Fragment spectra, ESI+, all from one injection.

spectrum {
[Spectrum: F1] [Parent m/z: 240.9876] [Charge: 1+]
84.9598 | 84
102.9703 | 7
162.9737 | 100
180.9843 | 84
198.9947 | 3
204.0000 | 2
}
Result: Likely inorganic or metal-containing ion. It comes off at 0.7 min.

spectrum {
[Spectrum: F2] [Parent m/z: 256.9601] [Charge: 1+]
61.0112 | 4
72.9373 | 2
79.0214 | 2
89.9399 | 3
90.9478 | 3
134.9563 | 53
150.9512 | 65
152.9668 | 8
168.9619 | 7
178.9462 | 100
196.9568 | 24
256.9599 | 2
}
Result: Likely inorganic or metal-containing ion. It comes off at 0.7 min.

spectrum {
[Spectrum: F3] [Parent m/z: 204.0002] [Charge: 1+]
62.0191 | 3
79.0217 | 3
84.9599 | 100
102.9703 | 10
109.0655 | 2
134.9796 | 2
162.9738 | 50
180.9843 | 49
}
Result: Likely inorganic or metal-containing ion. It comes off at 0.7 min.

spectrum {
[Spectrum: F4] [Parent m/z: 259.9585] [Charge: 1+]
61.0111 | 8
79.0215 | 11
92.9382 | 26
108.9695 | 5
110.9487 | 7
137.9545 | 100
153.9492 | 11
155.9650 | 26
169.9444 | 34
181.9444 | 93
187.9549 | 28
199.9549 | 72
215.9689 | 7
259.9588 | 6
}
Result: Likely inorganic or metal-containing ion. It comes off at 0.7 min.

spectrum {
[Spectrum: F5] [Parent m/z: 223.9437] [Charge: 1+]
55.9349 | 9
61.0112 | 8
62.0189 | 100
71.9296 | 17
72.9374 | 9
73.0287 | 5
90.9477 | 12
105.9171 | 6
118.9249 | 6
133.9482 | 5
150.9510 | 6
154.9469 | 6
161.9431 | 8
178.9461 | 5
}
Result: Likely inorganic or metal-containing ion. It comes off at 0.6 min.

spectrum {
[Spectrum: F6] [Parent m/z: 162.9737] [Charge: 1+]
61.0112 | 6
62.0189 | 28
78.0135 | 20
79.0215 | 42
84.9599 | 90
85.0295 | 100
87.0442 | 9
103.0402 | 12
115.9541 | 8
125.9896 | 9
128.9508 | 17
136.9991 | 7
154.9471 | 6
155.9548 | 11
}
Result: Reads as calcium adduct ion (CaC3H7O3S+). This scan alone may not settle the call. It comes off at 0.7 min.

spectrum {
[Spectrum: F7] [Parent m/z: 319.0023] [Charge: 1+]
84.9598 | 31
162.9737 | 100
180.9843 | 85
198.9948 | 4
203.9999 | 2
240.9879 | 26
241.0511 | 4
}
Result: Likely inorganic or metal-containing ion. It comes off at 0.7 min.

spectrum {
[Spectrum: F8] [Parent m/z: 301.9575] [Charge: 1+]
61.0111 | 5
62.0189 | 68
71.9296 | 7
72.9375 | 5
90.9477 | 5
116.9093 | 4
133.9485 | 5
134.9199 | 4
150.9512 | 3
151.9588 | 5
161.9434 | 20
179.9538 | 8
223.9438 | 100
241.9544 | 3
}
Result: Likely inorganic or metal-containing ion. It comes off at 0.7 min.

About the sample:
MS platform: Q Exactive
Preparation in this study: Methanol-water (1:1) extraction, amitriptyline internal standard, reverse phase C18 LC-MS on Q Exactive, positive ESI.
Material: IQ
Run type: standard
Setting: anaerobic
Extract: methanol-water (1:1)
Medium: diluted BHI
Method: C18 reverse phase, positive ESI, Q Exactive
Dataset: Bacteroides thetaiotaomicron
